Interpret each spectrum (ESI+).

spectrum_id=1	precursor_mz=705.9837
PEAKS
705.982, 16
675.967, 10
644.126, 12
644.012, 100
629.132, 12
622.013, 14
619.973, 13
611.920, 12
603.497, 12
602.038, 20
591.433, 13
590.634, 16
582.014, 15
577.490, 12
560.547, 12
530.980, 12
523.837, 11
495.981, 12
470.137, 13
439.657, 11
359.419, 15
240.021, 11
Mass differences fit CH2O to 675.967, C3H2O3 to 619.973. No confident formula. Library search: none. Retention time: 2.8 min.

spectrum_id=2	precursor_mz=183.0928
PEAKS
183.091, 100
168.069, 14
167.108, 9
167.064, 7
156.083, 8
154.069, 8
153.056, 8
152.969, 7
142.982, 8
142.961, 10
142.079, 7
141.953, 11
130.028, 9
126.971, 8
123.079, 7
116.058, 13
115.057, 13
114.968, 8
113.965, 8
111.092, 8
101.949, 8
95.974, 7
Ion formula C12H11N2+; adduct and structure open. This scan alone may not settle the call. Retention time: 3.4 min.

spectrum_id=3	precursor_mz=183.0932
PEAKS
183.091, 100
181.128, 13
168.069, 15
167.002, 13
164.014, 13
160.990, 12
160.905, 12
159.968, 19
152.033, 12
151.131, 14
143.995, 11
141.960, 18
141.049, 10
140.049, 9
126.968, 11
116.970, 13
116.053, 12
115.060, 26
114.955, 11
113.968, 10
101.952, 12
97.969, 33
Ion formula C12H11N2+; adduct and structure open. This scan alone may not settle the call. Some main peaks are unassigned, so the spectrum may be mixed. Retention time: 3.4 min.

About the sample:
Sample origin: Streptococcus parasanguinis
Instrument: maXis
Sample metadata: material: biofilm extract
Dataset: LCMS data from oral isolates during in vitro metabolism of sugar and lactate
